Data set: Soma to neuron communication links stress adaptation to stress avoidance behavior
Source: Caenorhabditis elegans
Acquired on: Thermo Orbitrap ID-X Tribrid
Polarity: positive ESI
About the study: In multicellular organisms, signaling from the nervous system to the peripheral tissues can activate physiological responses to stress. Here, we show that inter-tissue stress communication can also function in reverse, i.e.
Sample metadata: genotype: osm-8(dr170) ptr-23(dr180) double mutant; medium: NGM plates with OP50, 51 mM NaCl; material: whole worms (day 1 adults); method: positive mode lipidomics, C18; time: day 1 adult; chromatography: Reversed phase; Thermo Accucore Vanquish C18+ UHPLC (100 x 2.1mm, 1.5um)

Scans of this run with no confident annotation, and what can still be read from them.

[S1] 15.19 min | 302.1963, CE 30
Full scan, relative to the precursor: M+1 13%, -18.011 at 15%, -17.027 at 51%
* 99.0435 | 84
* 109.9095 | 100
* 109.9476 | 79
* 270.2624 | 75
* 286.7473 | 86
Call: Tentative composition C15H28NO5+. Some main peaks are unassigned, so the spectrum may be mixed.

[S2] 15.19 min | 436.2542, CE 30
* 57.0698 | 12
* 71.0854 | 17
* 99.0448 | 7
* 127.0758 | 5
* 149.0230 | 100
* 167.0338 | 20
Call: Low-mass fragments fit 71.0854 C5H11+, 57.0698 C4H9+. No confident formula. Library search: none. The spectrum may be mixed.

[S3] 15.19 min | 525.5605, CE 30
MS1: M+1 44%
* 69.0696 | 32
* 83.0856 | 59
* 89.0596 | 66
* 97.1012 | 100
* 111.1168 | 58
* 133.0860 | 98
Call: Tentative composition C35H73O2+.
Ranked candidates for C35H72O2 [M+H]+: 9% OCCCCCCCCCCCCCCCCCCCCCCCCCCCCCCCCCCCO (in silico); 7% pentatriacontane-1,19-diol, CCCCCCCCCCCCCCCCC(O)CCCCCCCCCCCCCCCCCCO; 3% CCCCCCCCCCCCCCCCCC(O)CCCCCCCCCCCCCCCCCO (in silico); 81% none of these
Fragment ions: 111.1168 C8H15+; 97.1012 C7H13+; 83.0856 C6H11+; 69.0696 C5H9+

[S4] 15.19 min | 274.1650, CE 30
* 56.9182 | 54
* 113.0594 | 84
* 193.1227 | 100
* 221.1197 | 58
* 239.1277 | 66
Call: Tentative composition C13H24NO5+. The spectrum may be mixed.
Fragment ions: 239.1277 C13H19O4+ (loss of H2O + NH3); 193.1227 C12H17O2+ (loss of CH7NO3); 113.0594 C6H9O2+ (loss of C7H15NO3)

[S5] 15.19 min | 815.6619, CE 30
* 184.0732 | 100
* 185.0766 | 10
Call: Tentatively the lipid PC O-38:3 (C46H88NO7P, [M+NH4]+). The spectrum may be mixed.
Fragment ions: 184.0732 C5H15NO4P+

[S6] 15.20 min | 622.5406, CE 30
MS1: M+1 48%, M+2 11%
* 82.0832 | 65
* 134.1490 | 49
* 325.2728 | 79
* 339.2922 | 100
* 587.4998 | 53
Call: Tentative composition C38H72NO5+. Class: Glycerolipids.
Fragment ions: 339.2922 C24H37N+•; 325.2728 C20H37O3+

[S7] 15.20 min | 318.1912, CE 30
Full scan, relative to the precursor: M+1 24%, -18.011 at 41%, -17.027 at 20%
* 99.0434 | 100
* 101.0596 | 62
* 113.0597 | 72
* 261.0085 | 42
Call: Tentative composition C15H28NO6+.
Fragment ions: 113.0597 C6H9O2+; 101.0596 C5H9O2+; 99.0434 C5H7O2+

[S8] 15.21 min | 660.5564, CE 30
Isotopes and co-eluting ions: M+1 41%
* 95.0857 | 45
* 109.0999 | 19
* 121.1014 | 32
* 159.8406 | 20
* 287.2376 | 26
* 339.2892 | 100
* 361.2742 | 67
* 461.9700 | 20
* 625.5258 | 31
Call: Likely formula C41H70O5 ([M+NH4]+, ion C41H74NO5+).

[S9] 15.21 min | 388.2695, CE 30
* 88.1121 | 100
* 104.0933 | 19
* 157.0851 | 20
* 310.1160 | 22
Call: Tentative composition C20H38NO6+. The spectrum may be mixed.
Ranked candidates for C20H34O6 [M+NH4]+: 14% TXB2, CCCCCC(O)C=CC1OC(O)CC(O)C1CC=CCCCC(=O)O; 86% none of these
Fragment ions: 157.0851 C8H13O3+; 88.1121 C5H14N+

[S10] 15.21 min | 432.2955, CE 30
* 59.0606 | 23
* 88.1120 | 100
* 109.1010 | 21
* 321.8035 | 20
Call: Tentative composition C22H42NO7+. This scan alone may not settle the call. The spectrum may be mixed.
Fragment ions: 109.1010 C8H13+; 88.1120 C5H14N+

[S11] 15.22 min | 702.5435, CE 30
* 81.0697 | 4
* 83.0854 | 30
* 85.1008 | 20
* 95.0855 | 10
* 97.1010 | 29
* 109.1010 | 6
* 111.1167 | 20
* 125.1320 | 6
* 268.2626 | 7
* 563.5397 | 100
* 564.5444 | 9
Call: Tentative composition C39H77NO7P+. The spectrum may be mixed.
Fragment ions: 563.5397 C37H71O3+ (loss of C2H6NO4P); 268.2626 C17H34NO+; 125.1320 C9H17+; 111.1167 C8H15+; 109.1010 C8H13+; 97.1010 C7H13+; 95.0855 C7H11+; 85.1008 C6H13+; 83.0854 C6H11+; 81.0697 C6H9+

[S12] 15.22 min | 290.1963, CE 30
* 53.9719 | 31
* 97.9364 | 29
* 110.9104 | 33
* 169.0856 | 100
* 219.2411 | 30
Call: Tentative composition C14H28NO5+. This scan alone may not settle the call. Some main peaks are unassigned, so the spectrum may be mixed. The spectrum may be mixed.

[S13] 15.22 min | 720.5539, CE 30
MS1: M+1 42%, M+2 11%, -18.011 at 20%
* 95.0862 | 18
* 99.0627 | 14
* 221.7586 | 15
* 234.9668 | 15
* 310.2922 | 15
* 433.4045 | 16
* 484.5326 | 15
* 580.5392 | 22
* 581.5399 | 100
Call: Tentative composition C39H79NO8P+. Class: Glycerophospholipids.
Fragment ions: 95.0862 C7H11+

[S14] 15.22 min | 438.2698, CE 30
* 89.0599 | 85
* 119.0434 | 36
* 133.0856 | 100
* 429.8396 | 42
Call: Tentative composition C20H40NO9+. This ion alone may not settle the call. The spectrum may be mixed.
Fragment ions: 133.0856 C6H13O3+; 89.0599 C4H9O2+

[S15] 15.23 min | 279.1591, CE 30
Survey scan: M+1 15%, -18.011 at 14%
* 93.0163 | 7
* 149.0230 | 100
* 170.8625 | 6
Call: Likely formula C16H22O4 ([M+H]+, ion C16H23O4+). Class: Benzene and substituted derivatives.
Ranked candidates for C16H22O4 [M+H]+: 30% Diisobutyl phthalate, CC(C)COC(=O)c1ccccc1C(=O)OCC(C)C; 5% Dibutyl phthalate, CCCCOC(=O)c1ccccc1C(=O)OCCCC; 4% Octyl hydrogen phthalate, CCCCCCCCOC(=O)c1ccccc1C(=O)O; 61% none of these
Fragment ions: 149.0230 C8H5O3+ (loss of C8H18O)

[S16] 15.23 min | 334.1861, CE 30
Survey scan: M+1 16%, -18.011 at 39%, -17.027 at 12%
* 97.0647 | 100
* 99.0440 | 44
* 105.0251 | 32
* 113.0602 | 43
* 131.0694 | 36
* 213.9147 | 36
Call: Likely formula C15H24O7 ([M+NH4]+, ion C15H28NO7+). This scan alone may not settle the call.
Fragment ions: 131.0694 C6H11O3+; 113.0602 C6H9O2+; 99.0440 C5H7O2+; 97.0647 C6H9O+

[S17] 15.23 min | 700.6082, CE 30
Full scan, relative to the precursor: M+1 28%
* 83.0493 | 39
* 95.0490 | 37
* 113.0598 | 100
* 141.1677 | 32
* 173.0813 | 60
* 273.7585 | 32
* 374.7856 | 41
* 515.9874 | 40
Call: Likely formula C41H78O7 ([M+NH4]+, ion C41H82NO7+). This scan alone may not settle the call.
Fragment ions: 173.0813 C8H13O4+; 113.0598 C6H9O2+; 95.0490 C6H7O+; 83.0493 C5H7O+

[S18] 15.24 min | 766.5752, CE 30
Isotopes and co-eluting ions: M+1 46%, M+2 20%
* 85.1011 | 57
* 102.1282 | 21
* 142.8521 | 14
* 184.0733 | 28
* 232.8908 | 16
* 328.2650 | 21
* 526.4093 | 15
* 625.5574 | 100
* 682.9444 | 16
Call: Tentative composition C44H81NO7P+. This scan alone may not settle the call.

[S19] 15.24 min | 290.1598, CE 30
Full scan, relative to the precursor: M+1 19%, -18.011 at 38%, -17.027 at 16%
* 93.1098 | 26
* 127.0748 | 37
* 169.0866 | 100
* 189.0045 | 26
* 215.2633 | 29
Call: The ion is C13H24NO6+. This scan alone may not settle the call.
Fragment ions: 169.0866 C9H13O3+ (loss of C4H11NO3); 127.0748 C7H11O2+ (loss of C6H13NO4)
